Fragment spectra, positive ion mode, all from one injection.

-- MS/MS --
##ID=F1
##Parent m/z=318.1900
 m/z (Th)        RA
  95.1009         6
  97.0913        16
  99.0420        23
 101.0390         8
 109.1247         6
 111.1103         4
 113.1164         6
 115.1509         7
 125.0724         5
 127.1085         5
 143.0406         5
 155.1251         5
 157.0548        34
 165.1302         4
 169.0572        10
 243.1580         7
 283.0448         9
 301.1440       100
Ion formula C15H28NO6+; adduct and structure open. This scan alone may not settle the call. Much of the strong signal is not assigned to this ion. Elutes at 12.1 min.

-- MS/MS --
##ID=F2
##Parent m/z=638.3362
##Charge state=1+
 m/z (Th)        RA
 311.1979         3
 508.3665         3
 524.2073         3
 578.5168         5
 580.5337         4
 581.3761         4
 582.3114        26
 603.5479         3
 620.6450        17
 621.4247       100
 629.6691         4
Best ion formula, uncertain: C33H54NO7P2+. This ion alone may not settle the call. Much of the strong signal is not assigned to this ion. Elutes at 12.2 min.

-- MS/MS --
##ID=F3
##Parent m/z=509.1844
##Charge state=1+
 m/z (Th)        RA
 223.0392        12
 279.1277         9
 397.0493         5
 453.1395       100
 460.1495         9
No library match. Candidate ion formulas, none certain: C26H29N4O5S+ (69% of fragment height). Elutes at 12.3 min.

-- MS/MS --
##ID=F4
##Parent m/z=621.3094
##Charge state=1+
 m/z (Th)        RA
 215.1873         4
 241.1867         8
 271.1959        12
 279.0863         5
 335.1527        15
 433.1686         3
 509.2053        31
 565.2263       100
Ion formula C33H51O7P2+; adduct and structure open. This scan alone may not settle the call. Much of the strong signal is not assigned to this ion. Elutes at 12.3 min.

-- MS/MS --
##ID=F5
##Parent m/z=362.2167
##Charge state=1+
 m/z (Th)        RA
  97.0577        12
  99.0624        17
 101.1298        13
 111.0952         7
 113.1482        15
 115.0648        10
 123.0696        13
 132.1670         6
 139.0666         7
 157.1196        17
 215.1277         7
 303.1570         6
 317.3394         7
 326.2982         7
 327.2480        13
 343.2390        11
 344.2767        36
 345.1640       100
Ion formula C17H32NO7+; adduct and structure open. This scan alone may not settle the call. Elutes at 12.4 min.

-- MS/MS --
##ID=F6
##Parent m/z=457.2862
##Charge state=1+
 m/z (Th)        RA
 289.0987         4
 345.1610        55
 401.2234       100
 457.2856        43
C28H42O3P+; most likely C28H41O3P as [M+H]+. No structure assigned. Estimated probability 0.71. Elutes at 12.5 min.
Structure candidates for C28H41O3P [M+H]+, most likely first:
CC(C)(C)c1cc(C(C)(C)C)c2op(O)oc3c(C(C)(C)C)cc(C(C)(C)C)cc3c2c1 27%
not listed 73%
Assigned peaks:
457.2856 C28H42O3P+ precursor
401.2234 C24H34O3P+ (C4H8 lost)
345.1610 C20H26O3P+ (C8H16 lost)

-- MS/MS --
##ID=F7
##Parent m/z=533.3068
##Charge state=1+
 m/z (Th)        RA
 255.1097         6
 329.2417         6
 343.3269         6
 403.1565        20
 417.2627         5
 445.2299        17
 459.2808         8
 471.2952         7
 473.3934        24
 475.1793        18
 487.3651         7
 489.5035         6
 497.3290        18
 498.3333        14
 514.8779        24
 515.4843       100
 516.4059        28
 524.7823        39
Best ion formula, uncertain: C30H45O8+. This scan alone may not settle the call. Much of the strong signal is not assigned to this ion. Elutes at 12.7 min.

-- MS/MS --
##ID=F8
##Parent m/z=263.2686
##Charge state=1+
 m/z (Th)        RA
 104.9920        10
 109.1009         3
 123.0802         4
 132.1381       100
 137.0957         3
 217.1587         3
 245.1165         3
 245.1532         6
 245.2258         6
Best ion formula, uncertain: C14H35N2O2+. Estimated probability 0.74. Elutes at 12.8 min.
Assigned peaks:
132.1381 C7H18NO+ (C7H17NO lost)

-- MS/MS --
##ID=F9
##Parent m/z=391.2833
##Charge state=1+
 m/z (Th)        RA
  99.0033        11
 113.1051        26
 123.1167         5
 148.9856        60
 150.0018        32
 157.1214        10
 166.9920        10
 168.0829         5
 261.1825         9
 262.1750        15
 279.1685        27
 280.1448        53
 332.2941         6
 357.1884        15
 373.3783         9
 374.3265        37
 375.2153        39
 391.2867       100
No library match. No confident formula. Small ions: 123.1167 C9H15+. Elutes at 12.8 min.

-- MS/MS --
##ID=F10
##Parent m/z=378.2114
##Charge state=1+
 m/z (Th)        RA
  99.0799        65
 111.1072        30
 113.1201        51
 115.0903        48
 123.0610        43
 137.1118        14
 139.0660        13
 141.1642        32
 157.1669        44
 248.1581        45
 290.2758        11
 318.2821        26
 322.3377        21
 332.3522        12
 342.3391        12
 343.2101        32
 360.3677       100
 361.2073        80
Best ion formula, uncertain: C17H32NO8+. This scan alone may not settle the call. Elutes at 12.8 min.

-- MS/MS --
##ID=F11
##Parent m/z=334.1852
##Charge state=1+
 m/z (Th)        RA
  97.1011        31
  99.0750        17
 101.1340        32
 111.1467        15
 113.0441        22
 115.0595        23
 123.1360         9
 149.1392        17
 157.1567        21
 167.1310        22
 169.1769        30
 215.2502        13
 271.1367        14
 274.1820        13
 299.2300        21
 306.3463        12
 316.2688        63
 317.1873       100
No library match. No confident formula. Small ions: 149.1392 C5H17N4O+, 97.1011 C7H13+. Elutes at 12.8 min.

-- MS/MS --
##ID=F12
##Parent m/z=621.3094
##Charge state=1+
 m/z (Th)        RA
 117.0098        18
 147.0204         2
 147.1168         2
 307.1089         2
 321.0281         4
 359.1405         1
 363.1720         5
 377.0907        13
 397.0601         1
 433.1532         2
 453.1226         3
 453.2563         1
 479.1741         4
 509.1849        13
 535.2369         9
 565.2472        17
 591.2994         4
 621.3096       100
C33H51O7P2+; most likely C33H50O7P2 as [M+H]+. No structure assigned. This scan alone may not settle the call. Estimated probability 0.87. Elutes at 13.0 min.
Structure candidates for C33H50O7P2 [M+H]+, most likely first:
CC(C)(C)c1ccc(OP2OCC3(CO2)COP(=O)(Oc2ccc(C(C)(C)C)cc2C(C)(C)C)OC3)c(C(C)(C)C)c1 29%
CC(C)(C)c1ccc(OP2(=O)OCC3(CO2)COP(=O)(c2ccc(C(C)(C)C)cc2C(C)(C)C)OC3)c(C(C)(C)C)c1 (in silico) 3%
not listed 68%
Assigned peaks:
621.3096 C33H51O7P2+ precursor
591.2994 C32H49O6P2+ (CH2O lost)
565.2472 C29H43O7P2+ (C4H8 lost)
535.2369 C28H41O6P2+ (C5H10O lost)
509.1849 C25H35O7P2+ (C8H16 lost)
479.1741 C24H33O6P2+ (C9H18O lost)
453.1226 C21H27O7P2+ (C12H24 lost)
433.1532 C19H31O7P2+ (C14H20 lost)
397.0601 C17H19O7P2+
377.0907 C15H23O7P2+
363.1720 C20H28O4P+
359.1405 C20H24O4P+
321.0281 C11H15O7P2+
307.1089 C16H20O4P+
147.1168 C11H15+
147.0204 C5H8O3P+

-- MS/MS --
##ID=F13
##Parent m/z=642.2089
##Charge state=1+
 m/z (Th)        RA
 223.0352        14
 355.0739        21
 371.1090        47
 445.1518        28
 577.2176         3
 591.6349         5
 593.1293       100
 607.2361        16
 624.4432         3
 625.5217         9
Reads as siloxane background ion. This scan alone may not settle the call. Estimated probability 0.93. Elutes at 13.1 min.

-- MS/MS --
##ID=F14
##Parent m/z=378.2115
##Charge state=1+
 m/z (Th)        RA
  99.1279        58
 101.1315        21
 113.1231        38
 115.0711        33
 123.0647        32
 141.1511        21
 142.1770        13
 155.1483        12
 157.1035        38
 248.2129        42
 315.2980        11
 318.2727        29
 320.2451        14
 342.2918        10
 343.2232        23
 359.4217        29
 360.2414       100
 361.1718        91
Best ion formula, uncertain: C17H32NO8+. This scan alone may not settle the call. Elutes at 13.1 min.

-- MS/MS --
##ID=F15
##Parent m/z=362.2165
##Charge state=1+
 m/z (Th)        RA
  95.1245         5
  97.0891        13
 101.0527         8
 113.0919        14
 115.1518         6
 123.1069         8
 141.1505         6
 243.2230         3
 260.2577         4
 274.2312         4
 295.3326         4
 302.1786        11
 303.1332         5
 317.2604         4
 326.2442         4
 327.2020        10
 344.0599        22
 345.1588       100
Ion formula C17H32NO7+; adduct and structure open. This scan alone may not settle the call. Elutes at 13.2 min.

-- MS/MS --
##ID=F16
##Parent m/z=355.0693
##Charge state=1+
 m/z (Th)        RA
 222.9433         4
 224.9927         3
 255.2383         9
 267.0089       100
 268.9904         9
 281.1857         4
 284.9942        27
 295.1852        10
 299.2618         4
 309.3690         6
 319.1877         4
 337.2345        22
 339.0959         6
Reads as siloxane background ion. This scan alone may not settle the call. Estimated probability 0.93. Elutes at 13.2 min.

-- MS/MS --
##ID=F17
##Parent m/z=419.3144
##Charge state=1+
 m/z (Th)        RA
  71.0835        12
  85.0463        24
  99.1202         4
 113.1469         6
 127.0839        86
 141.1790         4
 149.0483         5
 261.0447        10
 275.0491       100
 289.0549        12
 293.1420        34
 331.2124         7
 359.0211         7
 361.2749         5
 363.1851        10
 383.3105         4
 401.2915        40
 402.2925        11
Best ion formula, uncertain: C26H43O4+. Much of the strong signal is not assigned to this ion. Elutes at 13.3 min.

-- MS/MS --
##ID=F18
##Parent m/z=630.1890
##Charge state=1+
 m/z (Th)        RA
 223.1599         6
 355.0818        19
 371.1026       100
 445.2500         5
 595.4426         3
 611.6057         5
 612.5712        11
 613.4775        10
Reads as siloxane background ion. This scan alone may not settle the call. Estimated probability 0.93. Elutes at 13.3 min.

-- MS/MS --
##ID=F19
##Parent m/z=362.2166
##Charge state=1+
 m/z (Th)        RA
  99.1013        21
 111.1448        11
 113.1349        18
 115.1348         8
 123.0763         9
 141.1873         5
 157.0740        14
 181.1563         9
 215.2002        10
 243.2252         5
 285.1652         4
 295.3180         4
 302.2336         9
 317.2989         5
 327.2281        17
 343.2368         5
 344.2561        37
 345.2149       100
Ion formula C17H32NO7+; adduct and structure open. This scan alone may not settle the call. Estimated probability 0.95. Elutes at 13.7 min.
Assigned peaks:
215.2002 C13H27O2+ (C4H5NO5 lost)

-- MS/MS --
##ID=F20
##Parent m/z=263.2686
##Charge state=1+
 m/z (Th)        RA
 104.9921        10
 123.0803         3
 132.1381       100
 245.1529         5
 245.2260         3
Best ion formula, uncertain: C14H35N2O2+. Estimated probability 0.74. Elutes at 13.7 min.
Assigned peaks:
132.1381 C7H18NO+ (C7H17NO lost)

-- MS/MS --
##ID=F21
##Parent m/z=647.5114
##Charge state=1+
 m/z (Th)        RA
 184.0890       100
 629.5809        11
Best ion formula, uncertain: C35H72N2O6P+. Estimated probability 0.66. Elutes at 13.7 min.

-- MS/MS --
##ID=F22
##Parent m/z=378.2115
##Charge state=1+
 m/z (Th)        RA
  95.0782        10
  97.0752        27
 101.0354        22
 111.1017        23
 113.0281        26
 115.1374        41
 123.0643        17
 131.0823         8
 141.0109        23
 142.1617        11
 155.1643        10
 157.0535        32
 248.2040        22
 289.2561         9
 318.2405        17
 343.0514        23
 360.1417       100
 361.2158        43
Best ion formula, uncertain: C17H32NO8+. This scan alone may not settle the call. Much of the strong signal is not assigned to this ion. Elutes at 13.8 min.

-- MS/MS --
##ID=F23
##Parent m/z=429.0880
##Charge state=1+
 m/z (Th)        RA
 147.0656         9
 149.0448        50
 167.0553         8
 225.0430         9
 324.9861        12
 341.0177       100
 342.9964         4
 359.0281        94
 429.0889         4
Reads as siloxane background ion. Estimated probability 0.95. Elutes at 13.9 min.

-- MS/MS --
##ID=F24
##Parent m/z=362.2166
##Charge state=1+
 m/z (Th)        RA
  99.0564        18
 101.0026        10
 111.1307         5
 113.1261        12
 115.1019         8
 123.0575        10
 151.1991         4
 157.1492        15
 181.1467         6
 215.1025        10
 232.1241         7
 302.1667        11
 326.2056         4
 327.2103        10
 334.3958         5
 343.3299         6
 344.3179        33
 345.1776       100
Best ion formula, uncertain: C17H32NO7+. This scan alone may not settle the call. Elutes at 14.0 min.

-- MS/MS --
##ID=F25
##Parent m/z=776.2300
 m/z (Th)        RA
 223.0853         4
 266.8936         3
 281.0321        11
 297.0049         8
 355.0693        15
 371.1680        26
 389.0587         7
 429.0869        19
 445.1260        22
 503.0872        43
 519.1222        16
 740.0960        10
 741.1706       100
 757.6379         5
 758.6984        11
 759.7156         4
Reads as siloxane background ion. This scan alone may not settle the call. Estimated probability 0.93. Elutes at 14.0 min.

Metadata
MS platform: LTQ Velos ETD
Study design: Plasma lipidomics (LC-MS/MS) and metabolomics of patients with undiagnosed diseases and their family members, compared with a reference population of healthy individuals. Runs include blanks and NIST plasma and pooled QC samples across batches.
Run type: pooled QC
Method: LC-MS/MS lipidomics, positive mode
Title: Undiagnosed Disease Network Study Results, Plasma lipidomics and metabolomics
